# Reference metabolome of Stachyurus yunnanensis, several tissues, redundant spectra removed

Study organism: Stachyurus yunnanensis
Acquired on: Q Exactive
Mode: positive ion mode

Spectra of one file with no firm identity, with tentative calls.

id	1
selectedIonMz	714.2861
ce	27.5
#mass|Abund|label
108.081|7|C7H10N+
110.097|6|C7H12N+
122.060|6|C7H8NO+
136.076|11|C8H10NO+
138.091|9|C8H12NO+
150.091|8|C9H12NO+
166.086|21|C9H12NO2+
237.102|12|C15H13N2O+
249.102|8|C16H13N2O+
251.118|8|C16H15N2O+
253.097|6|C15H13N2O2+
261.102|7|C17H13N2O+
263.117|8|C17H15N2O+
265.097|16|C16H13N2O2+
267.112|10|C16H15N2O2+
278.104|7|
279.113|18|C17H15N2O2+
283.108|8|C16H15N2O3+
289.097|11|C18H13N2O2+
293.092|6|C17H13N2O3+
293.129|6|C18H17N2O2+
309.122|6|
311.103|6|C17H15N2O4+
327.133|9|
335.102|20|C19H15N2O4+
339.134|54|C19H19N2O4+
353.113|13|C19H17N2O5+
354.120|6|C16H20NO8+
355.128|19|C19H19N2O5+
367.129|38|C20H19N2O5+
488.181|27|C27H26N3O6+
506.192|17|C27H28N3O7+
520.208|17|C28H30N3O7+
650.233|10|C33H36N3O11+ (C2H8O2 lost)
682.260|100|C34H40N3O12+ (CH4O lost)
683.265|7|
Likely formula C35H43N3O13 ([M+H]+, ion C35H44N3O13+).

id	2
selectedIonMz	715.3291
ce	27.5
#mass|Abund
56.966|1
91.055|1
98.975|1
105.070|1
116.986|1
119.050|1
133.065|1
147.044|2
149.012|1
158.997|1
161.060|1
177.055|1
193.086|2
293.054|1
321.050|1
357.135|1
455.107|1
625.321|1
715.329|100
Fragments with one fitting formula: 105.070 C8H9+, 91.055 C7H7+. Often a marker: 91.055 (benzyl or tropylium); isomers are possible. No confident formula. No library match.

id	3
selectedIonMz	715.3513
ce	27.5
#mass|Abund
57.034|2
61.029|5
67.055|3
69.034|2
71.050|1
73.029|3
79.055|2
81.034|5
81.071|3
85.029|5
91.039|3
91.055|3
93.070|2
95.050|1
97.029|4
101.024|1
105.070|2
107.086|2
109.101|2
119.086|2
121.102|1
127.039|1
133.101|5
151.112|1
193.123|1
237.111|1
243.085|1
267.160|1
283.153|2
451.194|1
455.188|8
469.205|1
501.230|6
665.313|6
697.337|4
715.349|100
Formula candidates: C33H56NaO15+ (89% of fragment height). The first would be C33H56O15 as [M+Na]+. If C33H56NaO15+: assigned ions: 501.230 C22H38NaO11+, 469.205 C21H34NaO10+, 455.188 C20H32NaO10+, 451.194 C21H32NaO9+, 283.153 C13H24NaO5+, 267.160 C15H23O4+, 243.085 C9H16NaO6+, 237.111 C11H18NaO4+, 193.123 C12H17O2+, 151.112 C10H15O+, 133.101 C10H13+, 127.039 C6H7O3+, 121.102 C9H13+, 119.086 C9H11+, 109.101 C8H13+, 107.086 C8H11+, 105.070 C8H9+, 101.024 C4H5O3+, 97.029 C5H5O2+, 95.050 C6H7O+, 93.070 C7H9+, 91.055 C7H7+, 91.039 C3H7O3+, 85.029 C4H5O2+, 81.071 C6H9+, 81.034 C5H5O+, 79.055 C6H7+, 73.029 C3H5O2+, 71.050 C4H7O+, 69.034 C4H5O+, 67.055 C5H7+, 61.029 C2H5O2+, 57.034 C3H5O+. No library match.

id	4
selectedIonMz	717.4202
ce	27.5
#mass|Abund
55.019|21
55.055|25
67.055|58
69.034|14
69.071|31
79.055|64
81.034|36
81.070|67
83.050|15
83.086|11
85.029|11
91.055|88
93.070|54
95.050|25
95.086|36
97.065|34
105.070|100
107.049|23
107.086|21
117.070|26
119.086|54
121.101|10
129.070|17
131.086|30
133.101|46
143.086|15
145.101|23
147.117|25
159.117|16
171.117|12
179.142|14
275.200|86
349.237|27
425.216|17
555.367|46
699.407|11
Losses from the precursor: C6H10O5 to 555.367. Formula candidates: C40H61O11+ (96% of fragment height). The first would be C40H60O11 as [M+H]+. If C40H61O11+: peaks explained: 555.367 C34H51O6+, 425.216 C22H33O8+, 349.237 C21H33O4+, 275.200 C18H27O2+, 179.142 C12H19O+, 171.117 C13H15+, 159.117 C12H15+, 147.117 C11H15+, 145.101 C11H13+, 143.086 C11H11+, 133.101 C10H13+, 131.086 C10H11+, 129.070 C10H9+, 121.101 C9H13+, 119.086 C9H11+, 117.070 C9H9+, 107.086 C8H11+, 107.049 C7H7O+, 105.070 C8H9+, 97.065 C6H9O+, 95.086 C7H11+, 95.050 C6H7O+, 93.070 C7H9+, 91.055 C7H7+, 85.029 C4H5O2+, 83.086 C6H11+, 83.050 C5H7O+, 81.070 C6H9+, 81.034 C5H5O+, 79.055 C6H7+, 69.071 C5H9+, 69.034 C4H5O+, 67.055 C5H7+, 55.055 C4H7+, 55.019 C3H3O+. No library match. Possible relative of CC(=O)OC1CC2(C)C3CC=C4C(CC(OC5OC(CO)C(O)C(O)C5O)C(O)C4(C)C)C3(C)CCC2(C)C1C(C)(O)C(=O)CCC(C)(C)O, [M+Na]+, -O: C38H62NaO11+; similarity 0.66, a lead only.

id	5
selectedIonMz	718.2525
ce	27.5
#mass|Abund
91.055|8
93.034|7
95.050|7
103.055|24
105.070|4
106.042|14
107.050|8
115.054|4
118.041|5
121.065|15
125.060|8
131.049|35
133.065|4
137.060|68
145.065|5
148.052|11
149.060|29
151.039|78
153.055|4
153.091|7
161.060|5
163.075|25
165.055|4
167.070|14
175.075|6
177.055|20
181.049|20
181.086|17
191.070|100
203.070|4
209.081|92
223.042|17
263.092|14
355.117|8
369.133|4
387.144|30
Fragments with one fitting formula: 125.060 C7H9O2+, 121.065 C8H9O+, 107.050 C7H7O+, 103.055 C8H7+, 95.050 C6H7O+, 93.034 C6H5O+, 91.055 C7H7+. Formula candidates: C31H44NO18+ (100% of fragment height); C29H45NNaO18+ (100% of fragment height). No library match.

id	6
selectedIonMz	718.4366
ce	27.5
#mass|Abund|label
55.019|11|C3H3O+
55.055|20|C4H7+
57.034|17|C3H5O+
67.055|100|C5H7+
69.034|8|C4H5O+
69.071|23|C5H9+
79.055|42|C6H7+
81.034|10|C5H5O+
81.071|52|C6H9+
83.050|9|C5H7O+
83.086|11|C6H11+
85.029|9|C4H5O2+
91.055|40|C7H7+
93.070|37|C7H9+
95.049|12|C6H7O+
95.086|29|C7H11+
97.065|10|C6H9O+
105.070|32|C8H9+
107.086|21|C8H11+
109.101|63|C8H13+
117.070|12|C9H9+
119.086|24|C9H11+
121.101|10|C9H13+
131.086|14|C10H11+
133.101|18|C10H13+
145.101|11|C11H13+
147.117|15|C11H15+
159.116|11|C12H15+
171.117|8|C13H15+
173.117|17|C9H17O3+
229.143|48|C12H21O4+
275.200|15|C18H27O2+
349.237|10|C21H33O4+
406.271|8|
423.273|29|
435.273|15|C25H39O6+
Likely formula C36H60O13 ([M+NH4]+, ion C36H64NO13+).

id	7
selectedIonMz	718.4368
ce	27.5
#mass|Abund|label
55.019|9|C3H3O+
55.055|20|C4H7+
57.034|14|C3H5O+
67.055|100|C5H7+
69.034|9|C4H5O+
69.071|22|C5H9+
79.055|36|C6H7+
81.034|11|C5H5O+
81.070|55|C6H9+
83.050|9|C5H7O+
83.086|14|C6H11+
85.029|8|C4H5O2+
91.055|36|C7H7+
93.070|38|C7H9+
95.050|12|C6H7O+
95.086|25|C7H11+
97.029|9|C5H5O2+
97.065|10|C6H9O+
105.070|30|C8H9+
107.086|17|C8H11+
109.101|70|C8H13+
117.070|10|C9H9+
119.086|23|C9H11+
121.101|12|C9H13+
131.086|12|C10H11+
133.101|16|C10H13+
145.101|12|C11H13+
147.117|13|C11H15+
159.117|9|C12H15+
173.117|22|C9H17O3+
229.143|58|C12H21O4+
269.174|8|
275.201|14|C18H27O2+
349.237|8|C21H33O4+
423.274|32|C24H39O6+
435.274|16|C25H39O6+
Likely formula C36H60O13 ([M+NH4]+, ion C36H64NO13+).

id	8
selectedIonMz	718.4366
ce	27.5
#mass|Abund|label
55.055|14|C4H7+
57.034|10|C3H5O+
67.055|100|C5H7+
69.071|15|C5H9+
79.055|23|C6H7+
81.070|42|C6H9+
83.050|8|C5H7O+
83.086|11|C6H11+
91.055|22|C7H7+
93.070|28|C7H9+
95.050|7|C6H7O+
95.086|17|C7H11+
97.065|11|C6H9O+
105.070|14|C8H9+
107.086|18|C8H11+
109.101|78|C8H13+
117.070|9|C9H9+
119.086|15|C9H11+
121.101|8|C9H13+
131.085|11|C10H11+
133.101|11|C10H13+
135.117|7|C10H15+
145.101|8|C11H13+
149.096|7|C10H13O+
149.133|7|C11H17+
159.117|8|C12H15+
173.118|20|C9H17O3+
227.128|7|C12H19O4+
229.143|71|C12H21O4+
269.174|13|C15H25O4+
275.200|18|C18H27O2+
349.237|17|C21H33O4+
409.258|22|C23H37O6+
423.274|72|C24H39O6+
503.337|25|
521.349|6|C30H49O7+
Likely formula C36H60O13 ([M+NH4]+, ion C36H64NO13+).

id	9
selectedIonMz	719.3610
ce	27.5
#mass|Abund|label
53.039|1|C4H5+
55.055|2|C4H7+
57.034|2|C3H5O+
61.029|3|C2H5O2+
67.055|7|C5H7+
69.034|3|C4H5O+
69.071|2|C5H9+
73.029|2|C3H5O2+
79.055|7|C6H7+
81.034|5|C5H5O+
81.071|5|C6H9+
83.050|1|C5H7O+
85.029|5|C4H5O2+
91.040|2|C3H7O3+
91.055|6|C7H7+
93.070|4|C7H9+
95.050|3|C6H7O+
95.086|2|C7H11+
97.029|3|C5H5O2+
101.024|1|C4H5O3+
105.070|6|C8H9+
107.049|2|C7H7O+
107.086|2|C8H11+
109.066|1|C7H9O+
109.102|2|C8H13+
117.070|2|C9H9+
119.086|4|C9H11+
127.039|1|C6H7O3+
131.085|4|C10H11+
133.102|2|C10H13+
145.101|2|C11H13+
147.117|2|C11H15+
243.084|2|C9H16NaO6+
469.205|4|C21H34NaO10+
491.225|7|C24H36NaO9+
719.360|100|C36H56NaO13+ (precursor)
Ion formula probably C36H56NaO13+.

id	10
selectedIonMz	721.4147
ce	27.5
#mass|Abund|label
55.019|31|C3H3O+
55.055|33|C4H7+
67.055|53|C5H7+
69.034|18|C4H5O+
69.071|34|C5H9+
79.055|46|C6H7+
81.034|85|C5H5O+
81.070|66|C6H9+
83.050|24|C5H7O+
83.086|25|C6H11+
91.055|71|C7H7+
93.070|45|C7H9+
95.050|31|C6H7O+
95.086|35|C7H11+
97.029|19|C5H5O2+
97.065|46|C6H9O+
105.070|84|C8H9+
107.049|23|C7H7O+
107.086|21|C8H11+
109.101|15|C8H13+
117.070|17|C9H9+
119.086|49|C9H11+
131.086|28|C10H11+
133.101|42|C10H13+
145.101|19|C11H13+
147.117|31|C11H15+
179.143|15|C12H19O+
193.122|27|C12H17O2+
211.133|30|C12H19O3+
267.159|37|C15H23O4+
275.200|100|C18H27O2+
349.237|40|C21H33O4+
429.212|34|C21H33O9+
541.352|56|C33H49O6+
559.363|18|C33H51O7+
703.404|38|C39H59O11+ (H2O lost)
Likely formula C39H60O12 ([M+H]+, ion C39H61O12+).

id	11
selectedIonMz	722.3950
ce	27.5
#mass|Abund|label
55.019|9|C3H3O+
55.055|17|C4H7+
57.034|14|C3H5O+
67.055|19|C5H7+
69.071|7|C5H9+
79.055|23|C6H7+
81.034|58|C5H5O+
81.070|22|C6H9+
83.050|11|C5H7O+
83.086|18|C6H11+
91.055|22|C7H7+
93.070|20|C7H9+
95.050|23|C6H7O+
95.086|9|C7H11+
97.102|9|C7H13+
105.070|14|C8H9+
107.049|11|C7H7O+
107.086|10|C8H11+
109.065|7|C7H9O+
109.102|7|C8H13+
119.086|13|C9H11+
121.101|8|C9H13+
125.096|7|C8H13O+
129.070|7|C10H9+
131.086|7|C10H11+
135.117|8|C10H15+
145.101|11|C11H13+
163.112|17|C11H15O+
193.122|14|C12H17O2+
267.159|32|C15H23O4+
283.154|23|C15H23O5+
383.222|22|C24H31O4+
401.231|8|
457.258|31|
475.269|100|
493.280|11|
Ion formula probably C34H60NO15+.

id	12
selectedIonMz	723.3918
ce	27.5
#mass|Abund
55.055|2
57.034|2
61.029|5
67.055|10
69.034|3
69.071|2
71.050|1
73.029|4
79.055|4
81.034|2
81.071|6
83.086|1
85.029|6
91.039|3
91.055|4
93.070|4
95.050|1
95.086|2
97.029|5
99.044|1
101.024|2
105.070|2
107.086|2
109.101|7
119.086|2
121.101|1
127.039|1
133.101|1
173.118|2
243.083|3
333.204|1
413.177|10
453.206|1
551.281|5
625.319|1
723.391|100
Fragments with one fitting formula: 173.118 C9H17O3+, 133.101 C10H13+, 127.039 C6H7O3+, 121.101 C9H13+, 119.086 C9H11+, 109.101 C8H13+, 107.086 C8H11+, 105.070 C8H9+, 101.024 C4H5O3+, 99.044 C5H7O2+, 97.029 C5H5O2+, 95.086 C7H11+, 95.050 C6H7O+, 93.070 C7H9+, 91.055 C7H7+, 91.039 C3H7O3+, 85.029 C4H5O2+, 83.086 C6H11+, 81.071 C6H9+, 81.034 C5H5O+, 79.055 C6H7+, 73.029 C3H5O2+, 71.050 C4H7O+, 69.034 C4H5O+, 67.055 C5H7+. Often a marker: 91.055 (benzyl or tropylium); isomers are possible. No confident formula. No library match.

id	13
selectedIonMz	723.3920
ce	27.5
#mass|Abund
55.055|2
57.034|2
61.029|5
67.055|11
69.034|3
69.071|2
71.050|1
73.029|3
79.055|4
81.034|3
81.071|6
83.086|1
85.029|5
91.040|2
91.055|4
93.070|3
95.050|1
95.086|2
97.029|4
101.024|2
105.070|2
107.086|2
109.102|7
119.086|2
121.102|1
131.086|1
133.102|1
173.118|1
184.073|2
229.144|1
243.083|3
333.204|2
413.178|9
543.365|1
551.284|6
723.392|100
Fragments with one fitting formula: 173.118 C9H17O3+, 133.102 C10H13+, 131.086 C10H11+, 121.102 C9H13+, 119.086 C9H11+, 109.102 C8H13+, 107.086 C8H11+, 105.070 C8H9+, 101.024 C4H5O3+, 97.029 C5H5O2+, 95.086 C7H11+, 95.050 C6H7O+, 93.070 C7H9+, 91.055 C7H7+, 91.040 C3H7O3+, 85.029 C4H5O2+, 83.086 C6H11+, 81.071 C6H9+, 81.034 C5H5O+, 79.055 C6H7+, 73.029 C3H5O2+, 71.050 C4H7O+, 69.071 C5H9+, 69.034 C4H5O+. Often a marker: 91.055 (benzyl or tropylium); isomers are possible. No confident formula. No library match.

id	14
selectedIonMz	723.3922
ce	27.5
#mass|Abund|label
55.055|4|
57.034|4|
61.029|4|C2H5O2+
67.055|11|C5H7+
69.034|4|
69.070|5|C5H9+
79.055|9|C6H7+
81.034|7|C5H5O+
81.071|10|C6H9+
85.029|5|C4H5O2+
91.055|6|C7H7+
93.070|10|C7H9+
95.050|3|
95.086|5|C7H11+
97.029|6|C5H5O2+
105.070|5|C8H9+
107.086|4|
109.101|5|C8H13+
184.074|4|
185.042|6|C6H10NaO5+
243.083|5|C9H16NaO6+
301.089|10|C11H18NaO8+
373.110|5|C14H22NaO10+
385.185|6|
481.204|4|
495.221|8|C23H36NaO10+
524.220|5|
543.367|5|
565.298|14|C28H46NaO10+
579.313|9|C29H48NaO10+
580.317|4|
637.318|6|
677.386|100|C35H58NaO11+ (CH2O2 lost)
678.390|8|
721.374|6|
723.391|23|C36H60NaO13+ (precursor)
Ion formula probably C36H60NaO13+.

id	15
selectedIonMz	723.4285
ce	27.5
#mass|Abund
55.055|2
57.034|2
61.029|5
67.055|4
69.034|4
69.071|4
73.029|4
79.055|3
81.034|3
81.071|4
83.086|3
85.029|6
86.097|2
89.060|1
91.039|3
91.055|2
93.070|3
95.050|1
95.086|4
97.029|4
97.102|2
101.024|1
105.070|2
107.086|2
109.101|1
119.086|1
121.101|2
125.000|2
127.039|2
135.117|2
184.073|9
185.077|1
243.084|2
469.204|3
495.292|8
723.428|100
Fragments with one fitting formula: 135.117 C10H15+, 127.039 C6H7O3+, 121.101 C9H13+, 119.086 C9H11+, 109.101 C8H13+, 107.086 C8H11+, 105.070 C8H9+, 101.024 C4H5O3+, 97.102 C7H13+, 97.029 C5H5O2+, 95.086 C7H11+, 95.050 C6H7O+, 93.070 C7H9+, 91.055 C7H7+, 91.039 C3H7O3+, 89.060 C4H9O2+, 86.097 C5H12N+, 85.029 C4H5O2+, 83.086 C6H11+, 81.071 C6H9+, 81.034 C5H5O+, 79.055 C6H7+, 73.029 C3H5O2+, 69.034 C4H5O+. Often a marker: 91.055 (benzyl or tropylium); isomers are possible. No confident formula. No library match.

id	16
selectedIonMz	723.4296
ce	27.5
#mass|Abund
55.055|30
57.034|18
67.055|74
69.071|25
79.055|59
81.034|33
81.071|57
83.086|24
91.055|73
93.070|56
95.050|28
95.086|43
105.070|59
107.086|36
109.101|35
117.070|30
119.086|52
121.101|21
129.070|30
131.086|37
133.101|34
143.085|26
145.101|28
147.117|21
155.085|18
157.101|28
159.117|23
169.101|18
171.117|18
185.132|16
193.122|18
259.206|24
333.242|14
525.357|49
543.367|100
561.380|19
Losses from the precursor: C6H10O5 to 561.380, C6H12O6 to 543.367. Fragments with one fitting formula: 171.117 C13H15+, 169.101 C13H13+, 159.117 C12H15+, 157.101 C12H13+, 155.085 C12H11+, 147.117 C11H15+, 145.101 C11H13+, 143.085 C11H11+, 133.101 C10H13+, 131.086 C10H11+, 129.070 C10H9+, 121.101 C9H13+, 119.086 C9H11+, 117.070 C9H9+, 109.101 C8H13+, 107.086 C8H11+, 105.070 C8H9+, 95.086 C7H11+, 95.050 C6H7O+, 93.070 C7H9+, 91.055 C7H7+, 83.086 C6H11+, 81.071 C6H9+, 81.034 C5H5O+, 79.055 C6H7+. Often a marker: 91.055 (benzyl or tropylium); isomers are possible. No confident formula. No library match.
